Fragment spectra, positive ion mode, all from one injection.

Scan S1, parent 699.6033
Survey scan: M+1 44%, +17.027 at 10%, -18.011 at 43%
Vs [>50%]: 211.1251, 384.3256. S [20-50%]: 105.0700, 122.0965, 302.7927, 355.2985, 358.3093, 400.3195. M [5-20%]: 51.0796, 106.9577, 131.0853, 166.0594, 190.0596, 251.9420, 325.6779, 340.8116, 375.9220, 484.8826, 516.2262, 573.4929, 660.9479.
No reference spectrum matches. Formula: undetermined. It comes off at 23.4 min. Collision energy 30.

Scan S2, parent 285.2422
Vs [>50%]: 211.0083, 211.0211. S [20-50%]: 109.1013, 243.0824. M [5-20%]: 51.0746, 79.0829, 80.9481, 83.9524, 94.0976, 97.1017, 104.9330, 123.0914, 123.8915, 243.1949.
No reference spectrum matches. Formula: undetermined. The spectrum may be mixed. It comes off at 23.5 min. Collision energy 30.

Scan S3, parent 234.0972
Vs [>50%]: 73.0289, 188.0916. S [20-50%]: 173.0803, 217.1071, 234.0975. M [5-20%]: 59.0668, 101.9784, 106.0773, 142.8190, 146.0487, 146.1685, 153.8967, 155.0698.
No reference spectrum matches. Formula: undetermined. Mass differences fit CH2O2 to 188.0916. The spectrum may be mixed. It comes off at 23.5 min. Collision energy 30.

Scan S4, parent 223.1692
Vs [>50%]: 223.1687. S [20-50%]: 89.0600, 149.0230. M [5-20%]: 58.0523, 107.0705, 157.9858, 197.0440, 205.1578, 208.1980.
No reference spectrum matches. Formula: undetermined. The spectrum may be mixed. It comes off at 23.5 min. Collision energy 30.

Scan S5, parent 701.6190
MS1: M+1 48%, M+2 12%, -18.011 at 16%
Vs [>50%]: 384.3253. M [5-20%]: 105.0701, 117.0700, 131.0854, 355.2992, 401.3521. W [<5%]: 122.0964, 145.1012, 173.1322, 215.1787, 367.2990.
Best ion formula, uncertain: C44H81N2O4+. Class: Fatty Acyls. Estimated probability 0.67. It comes off at 23.5 min. Collision energy 30.
Peaks:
105.0701 C8H9+
117.0700 C9H9+
131.0854 C10H11+
Possible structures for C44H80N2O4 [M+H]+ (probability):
CCCCCCC(O)CCCCCCCCCCC(=O)NCc1cccc(CNC(=O)CCCCCCCCCCC(O)CCCCCC)c1, p=0.51
none of these, p=0.49

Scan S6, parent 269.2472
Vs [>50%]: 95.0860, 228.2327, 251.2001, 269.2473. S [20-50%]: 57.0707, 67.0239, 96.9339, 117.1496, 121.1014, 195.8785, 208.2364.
Best ion formula, uncertain: C17H33O2+. The call may need more than this one scan. The spectrum may be mixed. It comes off at 23.5 min. Collision energy 30.

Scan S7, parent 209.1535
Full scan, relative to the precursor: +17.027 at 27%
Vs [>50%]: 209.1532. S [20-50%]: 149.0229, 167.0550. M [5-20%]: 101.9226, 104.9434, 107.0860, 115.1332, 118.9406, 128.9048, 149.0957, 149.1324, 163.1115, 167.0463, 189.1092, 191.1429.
Best ion formula, uncertain: C13H21O2+. It comes off at 23.4 min. Collision energy 30.

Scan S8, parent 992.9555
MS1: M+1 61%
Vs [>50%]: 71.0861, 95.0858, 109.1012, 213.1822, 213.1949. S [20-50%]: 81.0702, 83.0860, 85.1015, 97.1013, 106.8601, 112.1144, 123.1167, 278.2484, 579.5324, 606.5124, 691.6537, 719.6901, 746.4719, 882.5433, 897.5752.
Best ion formula, uncertain: C63H126NO6+. It comes off at 23.5 min. Collision energy 30.

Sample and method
Mass spectrometer: Thermo Q Exactive HF-X Orbitrap
Study design: Hep3B liver cells expressing wild type or I148M mutant PNPLA3 were grown with or without oleic acid to study effects on the cellular lipidome. The design crosses genotype with oleic acid supplementation, with three biological replicates and technical injections each.
Preparation in this study: Cells treated 24 h, MTBE/methanol lipid extraction with SPLASH LIPIDOMIX internal standard; reversed phase C30 LC, Q Exactive HF-X, polarity switching, MS 200-1400 m/z.
Run details: method: data-dependent MS2, positive mode; run type: pooled QC; chromatography: Reversed phase; Thermo Accucore C30 (150 x 2.1mm,2.6um); material: Hep3B Cells
Dataset: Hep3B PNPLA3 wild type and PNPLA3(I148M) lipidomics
